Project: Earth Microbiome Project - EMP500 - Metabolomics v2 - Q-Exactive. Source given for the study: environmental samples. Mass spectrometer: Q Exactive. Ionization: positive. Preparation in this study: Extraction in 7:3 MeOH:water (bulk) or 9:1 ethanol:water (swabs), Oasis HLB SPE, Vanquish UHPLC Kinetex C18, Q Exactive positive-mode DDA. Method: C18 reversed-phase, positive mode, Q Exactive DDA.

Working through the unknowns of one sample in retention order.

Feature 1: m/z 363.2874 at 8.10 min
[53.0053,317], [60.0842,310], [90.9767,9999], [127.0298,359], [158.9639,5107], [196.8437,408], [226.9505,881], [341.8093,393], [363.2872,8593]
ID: Ion formula C21H40NaO3+; adduct and structure open. This ion alone may not settle the call. Some main peaks are unassigned, so the spectrum may be mixed.

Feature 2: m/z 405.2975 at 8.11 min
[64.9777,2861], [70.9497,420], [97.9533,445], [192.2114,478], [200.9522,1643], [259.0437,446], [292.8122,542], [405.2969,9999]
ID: Ion formula probably C23H42NaO4+. This ion alone may not settle the call.

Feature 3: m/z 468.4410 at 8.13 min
[57.0703,546] [C4H9+], [62.0605,2005] [C2H8NO+], [67.0543,203], [81.0700,483] [C6H9+], [84.0807,628] [C5H10N+], [85.0649,889] [C5H9O+], [102.0914,3108] [C5H12NO+], [123.1168,533] [C9H15+], [128.1069,226], [311.2941,7558] [C20H39O2+ (loss of C9H19NO)], [328.0512,199], [328.3202,1211] [C20H42NO2+ (loss of C9H16O)], [368.3520,9384] [C23H46NO2+ (loss of C6H12O)], [468.4407,9999] [precursor]
ID: Likely CCCCCCCCCCCCCCCCCC(=O)OCCN1C(C)(C)CC(O)CC1(C)C or a close isomer (C29H57NO3, [M+H]+). Estimated probability 0.72.
Ranked candidates for C29H57NO3 [M+H]+: 0.72 CCCCCCCCCCCCCCCCCC(=O)OCCN1C(C)(C)CC(O)CC1(C)C; 0.28 not listed

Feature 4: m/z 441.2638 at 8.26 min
[95.0855,3911] [C7H11+], [109.1014,1827] [C8H13+], [121.1012,1941], [146.9890,1785], [163.0392,9999] [C9H7O3+], [181.0496,3525] [C9H9O4+], [191.0702,4968] [C11H11O3+], [231.1013,5582] [C14H15O3+], [308.2860,1880], [409.2354,4208], [441.2616,5382] [precursor]
ID: Ion formula probably C27H37O5+. Estimated probability 0.71.
Ranked candidates for C27H36O5 [M+H]+: 0.39 CCOC(=O)CCC1C(=C(C)C)CCC(C)C1(C)CCOc1ccc2ccc(=O)oc2c1; 0.06 CC(=CCOc1ccc2ccc(=O)oc2c1)CCC=C(C)CCC1OC(C)(C)OC1(C)C; 0.55 not listed

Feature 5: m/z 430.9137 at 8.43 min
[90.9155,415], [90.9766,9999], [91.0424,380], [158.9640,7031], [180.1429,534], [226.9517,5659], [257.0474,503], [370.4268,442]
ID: Likely salt cluster ion: C6H6O12Na7+. Estimated probability 0.84.

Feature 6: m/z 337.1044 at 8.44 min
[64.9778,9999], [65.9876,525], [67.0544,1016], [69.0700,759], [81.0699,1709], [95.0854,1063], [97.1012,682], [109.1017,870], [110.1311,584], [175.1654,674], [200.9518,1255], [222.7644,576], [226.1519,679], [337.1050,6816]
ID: Ion formula probably C18H18NaO5+. This spectrum alone may not be enough to confirm it.

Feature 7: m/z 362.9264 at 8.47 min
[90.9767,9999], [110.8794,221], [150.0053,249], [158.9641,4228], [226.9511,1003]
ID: Likely salt cluster ion: C5H5O10Na6+. Estimated probability 0.94.

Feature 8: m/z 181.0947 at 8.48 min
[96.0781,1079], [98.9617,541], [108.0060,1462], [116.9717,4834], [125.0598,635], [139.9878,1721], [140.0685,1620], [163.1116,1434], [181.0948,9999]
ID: Ion formula probably C7H14N2NaO2+.

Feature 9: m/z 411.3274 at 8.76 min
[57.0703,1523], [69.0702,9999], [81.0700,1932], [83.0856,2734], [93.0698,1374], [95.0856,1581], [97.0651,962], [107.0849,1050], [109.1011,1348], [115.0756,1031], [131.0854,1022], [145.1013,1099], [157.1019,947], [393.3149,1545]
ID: Fragments with one fitting formula: 145.1013 C11H13+, 131.0854 C10H11+, 115.0756 C6H11O2+, 109.1011 C8H13+, 97.0651 C6H9O+, 95.0856 C7H11+, 93.0698 C7H9+, 83.0856 C6H11+, 81.0700 C6H9+, 69.0702 C5H9+, 57.0703 C4H9+.

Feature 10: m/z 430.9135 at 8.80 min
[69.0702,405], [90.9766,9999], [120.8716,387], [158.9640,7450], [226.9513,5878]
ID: Likely salt cluster ion: C6H6O12Na7+. Estimated probability 0.84.

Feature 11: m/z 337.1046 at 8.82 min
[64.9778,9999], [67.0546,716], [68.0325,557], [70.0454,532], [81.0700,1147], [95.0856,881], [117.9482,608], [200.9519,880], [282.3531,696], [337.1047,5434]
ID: Ion formula probably C18H18NaO5+. This spectrum alone may not be enough to confirm it. Some main peaks are unassigned, so the spectrum may be mixed.

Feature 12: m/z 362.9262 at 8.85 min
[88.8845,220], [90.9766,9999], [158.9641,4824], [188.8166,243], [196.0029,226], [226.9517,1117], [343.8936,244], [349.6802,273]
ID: Likely salt cluster ion: C5H5O10Na6+. Estimated probability 0.94.

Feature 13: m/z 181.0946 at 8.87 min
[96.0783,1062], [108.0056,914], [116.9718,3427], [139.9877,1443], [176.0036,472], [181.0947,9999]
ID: Ion formula probably C7H14N2NaO2+.

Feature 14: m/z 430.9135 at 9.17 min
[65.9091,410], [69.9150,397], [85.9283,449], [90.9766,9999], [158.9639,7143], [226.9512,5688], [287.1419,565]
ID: Likely salt cluster ion: C6H6O12Na7+. Estimated probability 0.84.

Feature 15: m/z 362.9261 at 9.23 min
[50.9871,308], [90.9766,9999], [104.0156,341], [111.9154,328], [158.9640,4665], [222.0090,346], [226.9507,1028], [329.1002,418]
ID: Likely salt cluster ion: C5H5O10Na6+. Estimated probability 0.94.

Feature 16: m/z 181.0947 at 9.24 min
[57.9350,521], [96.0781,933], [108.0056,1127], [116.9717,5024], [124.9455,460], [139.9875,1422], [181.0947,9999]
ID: Ion formula probably C7H14N2NaO2+.

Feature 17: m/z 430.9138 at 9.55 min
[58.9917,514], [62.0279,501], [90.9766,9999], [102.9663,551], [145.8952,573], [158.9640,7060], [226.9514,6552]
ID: Likely salt cluster ion: C6H6O12Na7+. Estimated probability 0.84.

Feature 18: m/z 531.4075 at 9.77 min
[57.0703,1857] [C4H9+], [71.0857,2311] [C5H11+], [73.0287,2419] [C3H5O2+], [75.9339,612], [85.1012,1324] [C6H13+], [95.8899,516], [97.1012,1388] [C7H13+], [105.0005,9999] [C3H5O2S+], [111.1166,632] [C8H15+], [123.0108,711] [C3H7O3S+], [137.0819,652], [475.3814,644] [C27H55O4S+ (loss of C3H4O)]
ID: Likely CCCCCCCCCCCCOC(=O)CCSCCC(=O)OCCCCCCC(O)CCCCC or a close isomer (C30H58O5S, [M+H]+). Estimated probability 0.84.
Ranked candidates for C30H58O5S [M+H]+: 0.30 Didodecyl 3,3'-sulphinylbispropionate, CCCCCCCCCCCCOC(=O)CC[S+]([O-])CCC(=O)OCCCCCCCCCCCC; 0.05 CCCCCCCCCCCCOC(=O)CCSCCC(=O)OCCCCCCC(O)CCCCC; 0.04 CCCCCCCCCCCCOC(=O)CCSCC(O)C(=O)OCCCCCCCCCCCC; 0.03 CC(C)CCCCCCCCCOC(=O)CC[S+]([O-])CCC(=O)OCCCCCCCCCC(C)C (in silico); 0.03 CCCCCCCCCCCCOC(=O)CCSCCC(=O)OCCCCCCCCCCCCO (in silico); 0.55 not listed

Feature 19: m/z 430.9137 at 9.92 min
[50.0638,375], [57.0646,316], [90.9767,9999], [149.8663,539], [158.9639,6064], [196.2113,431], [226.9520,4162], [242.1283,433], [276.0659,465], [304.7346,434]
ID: Likely salt cluster ion: C6H6O12Na7+. Estimated probability 0.84.

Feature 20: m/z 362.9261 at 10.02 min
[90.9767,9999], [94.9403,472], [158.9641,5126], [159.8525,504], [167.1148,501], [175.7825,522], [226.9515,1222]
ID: Likely salt cluster ion: C5H5O10Na6+. Estimated probability 0.94.

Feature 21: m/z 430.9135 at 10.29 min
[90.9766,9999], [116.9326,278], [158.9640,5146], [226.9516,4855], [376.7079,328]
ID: Likely salt cluster ion: C6H6O12Na7+. Estimated probability 0.84.

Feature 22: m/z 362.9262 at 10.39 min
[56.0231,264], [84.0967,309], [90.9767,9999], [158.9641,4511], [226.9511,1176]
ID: Likely salt cluster ion: C5H5O10Na6+. Estimated probability 0.94.

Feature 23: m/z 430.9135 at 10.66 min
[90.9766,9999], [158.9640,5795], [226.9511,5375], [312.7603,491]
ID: Likely salt cluster ion: C6H6O12Na7+. Estimated probability 0.84.

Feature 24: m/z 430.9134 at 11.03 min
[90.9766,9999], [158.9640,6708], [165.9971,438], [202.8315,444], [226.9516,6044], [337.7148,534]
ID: Likely salt cluster ion: C6H6O12Na7+. Estimated probability 0.84.

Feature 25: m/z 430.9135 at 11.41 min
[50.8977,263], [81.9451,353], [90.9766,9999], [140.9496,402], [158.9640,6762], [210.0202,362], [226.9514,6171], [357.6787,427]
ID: Likely salt cluster ion: C6H6O12Na7+. Estimated probability 0.84.

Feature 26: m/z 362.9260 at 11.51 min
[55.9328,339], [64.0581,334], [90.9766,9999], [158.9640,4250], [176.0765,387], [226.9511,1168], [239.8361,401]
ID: Likely salt cluster ion: C5H5O10Na6+. Estimated probability 0.94.

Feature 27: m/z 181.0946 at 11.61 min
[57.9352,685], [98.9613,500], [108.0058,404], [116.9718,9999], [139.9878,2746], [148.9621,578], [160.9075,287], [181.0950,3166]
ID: Ion formula probably C7H14N2NaO2+. Some main peaks are unassigned, so the spectrum may be mixed.

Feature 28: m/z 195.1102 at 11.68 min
[50.9306,453], [108.0055,1120] [C3H3NNaO2+ (loss of C5H13N)], [110.0941,1905] [C5H13NNa+ (loss of C3H3NO2)], [164.7993,518], [195.1102,9999] [precursor]
ID: Likely formula C8H16N2O2 ([M+Na]+, ion C8H16N2NaO2+). Estimated probability 0.78.

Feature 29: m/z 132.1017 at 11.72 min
[60.0812,3005] [C3H10N+ (loss of C3H4O2)], [62.9294,6240], [73.0286,9999] [C3H5O2+ (loss of C3H9N)], [90.9765,220], [103.9556,597], [121.9661,5610], [132.1018,6127] [precursor]
ID: Likely formula C6H14NO2 ([M]+, ion C6H14NO2+). Likely class: Organonitrogen compounds. Estimated probability 0.80.
Ranked candidates: 0.32 2-formyloxyethyl(trimethyl)azanium, C[N+](C)(C)CCOC=O as [M]+; 0.11 Beta-alanine betaine, C[N+](C)(C)CCC(=O)[O-] as [M+H]+; 0.57 not listed
